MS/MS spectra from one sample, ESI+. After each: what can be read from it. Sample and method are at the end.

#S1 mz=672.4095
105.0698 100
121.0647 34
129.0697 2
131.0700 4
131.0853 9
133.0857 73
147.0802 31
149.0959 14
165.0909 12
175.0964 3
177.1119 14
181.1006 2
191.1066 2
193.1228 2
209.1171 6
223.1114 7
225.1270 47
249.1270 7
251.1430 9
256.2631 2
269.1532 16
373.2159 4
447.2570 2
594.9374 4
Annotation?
C38H58NO9+; most likely C38H54O9 as [M+NH4]+. No structure assigned. Elutes at 13.3 min.
Possible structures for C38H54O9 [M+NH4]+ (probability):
  CC(OCCOCCOCCOCCOCCOCCOCCOCCOc1ccc(C(C)c2ccccc2)cc1)c1ccccc1 (in silico) (15%)
  none of these (85%)
Peaks:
  105.0698 C8H9+
  121.0647 C8H9O+
  131.0700 C6H11O3+
  131.0853 C10H11+
  147.0802 C10H11O+
  149.0959 C10H13O+
  165.0909 C10H13O2+
  209.1171 C12H17O3+
  223.1114 C16H15O+
  225.1270 C16H17O+
  249.1270 C18H17O+
  251.1430 C18H19O+
  269.1532 C18H21O2+

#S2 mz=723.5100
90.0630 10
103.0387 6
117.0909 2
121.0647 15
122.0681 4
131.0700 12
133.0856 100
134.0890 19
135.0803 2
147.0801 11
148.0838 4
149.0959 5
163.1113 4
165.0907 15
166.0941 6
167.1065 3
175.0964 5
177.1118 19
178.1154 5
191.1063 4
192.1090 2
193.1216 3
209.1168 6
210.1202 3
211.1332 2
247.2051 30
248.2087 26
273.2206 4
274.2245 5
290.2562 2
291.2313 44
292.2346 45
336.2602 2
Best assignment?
Fragments with one fitting formula: 121.0647 C8H9O+, 103.0387 C4H7O3+. Elutes at 14.3 min.

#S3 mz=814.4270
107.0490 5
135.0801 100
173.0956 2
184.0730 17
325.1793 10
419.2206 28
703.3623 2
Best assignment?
[M+NH4]+ of C51H56O8, probably CC(C)(c1ccc(O)cc1)c1ccc(OCC(O)COc2ccc(C(C)(C)c3ccc(OCC(O)COc4ccc(C(C)(C)c5ccc(O)cc5)cc4)cc3)cc2)cc1. Elutes at 14.9 min.
Possible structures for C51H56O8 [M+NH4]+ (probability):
  CC(C)(c1ccc(O)cc1)c1ccc(OCC(O)COc2ccc(C(C)(C)c3ccc(OCC(O)COc4ccc(C(C)(C)c5ccc(O)cc5)cc4)cc3)cc2)cc1 (72%)
  none of these (28%)
Peaks:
  107.0490 C7H7O+
  135.0801 C9H11O+ (*C(C)(C)c1ccc(O)cc1)
  184.0730 C9H12O4+•
  325.1793 C21H25O3+
  419.2206 C27H31O4+

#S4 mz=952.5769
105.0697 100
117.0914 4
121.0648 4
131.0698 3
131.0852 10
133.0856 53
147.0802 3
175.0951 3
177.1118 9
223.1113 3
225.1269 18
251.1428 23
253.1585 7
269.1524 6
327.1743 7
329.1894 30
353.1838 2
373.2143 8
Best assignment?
Fragments with one fitting formula: 131.0852 C10H11+, 105.0697 C8H9+. Elutes at 14.9 min.

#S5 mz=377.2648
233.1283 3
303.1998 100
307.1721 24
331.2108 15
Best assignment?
Best ion formula, uncertain: C21H38NaO4+. A better scan would help confirm this. Much of the strong signal is not assigned to this ion. Elutes at 15.0 min.

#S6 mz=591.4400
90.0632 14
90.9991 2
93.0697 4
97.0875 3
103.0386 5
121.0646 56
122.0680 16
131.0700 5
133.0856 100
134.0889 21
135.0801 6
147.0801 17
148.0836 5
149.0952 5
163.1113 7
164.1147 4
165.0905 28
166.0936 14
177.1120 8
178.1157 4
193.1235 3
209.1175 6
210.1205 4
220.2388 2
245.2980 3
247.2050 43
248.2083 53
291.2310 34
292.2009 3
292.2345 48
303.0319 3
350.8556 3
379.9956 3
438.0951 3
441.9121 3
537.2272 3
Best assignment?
Fragments with one fitting formula: 131.0700 C6H11O3+, 121.0646 C8H9O+. Elutes at 15.0 min.

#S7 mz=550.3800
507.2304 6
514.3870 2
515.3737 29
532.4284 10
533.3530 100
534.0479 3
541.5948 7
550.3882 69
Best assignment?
Ranked ion formulas (unconfirmed): C35H53NO2P+ (47% of fragment height). Neutral losses: NH3 to 533.3530. Elutes at 15.4 min.

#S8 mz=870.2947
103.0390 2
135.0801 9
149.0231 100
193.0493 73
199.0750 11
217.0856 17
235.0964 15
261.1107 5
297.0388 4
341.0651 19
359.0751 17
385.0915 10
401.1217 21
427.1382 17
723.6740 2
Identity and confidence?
Best ion formula, uncertain: C46H48NO16+. Elutes at 15.8 min.
Peaks:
  135.0801 C9H11O+
  149.0231 C8H5O3+
  193.0493 C10H9O4+
  199.0750 C13H11O2+
  217.0856 C13H13O3+
  235.0964 C13H15O4+
  261.1107 C15H17O4+
  341.0651 C18H13O7+
  359.0751 C18H15O8+
  385.0915 C20H17O8+
  401.1217 C21H21O8+
  427.1382 C23H23O8+

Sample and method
Organism or sample type: Homo sapiens
MS platform: LTQ Orbitrap Velos
Preparation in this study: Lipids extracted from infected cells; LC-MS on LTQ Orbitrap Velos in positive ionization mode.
Treatment: icSARS-CoV delta ORF6 mutant infection
Dose: MOI 5
Strain: 2B4
Material: cells
Method: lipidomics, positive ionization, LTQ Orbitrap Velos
Time: 48 h post-infection
Title: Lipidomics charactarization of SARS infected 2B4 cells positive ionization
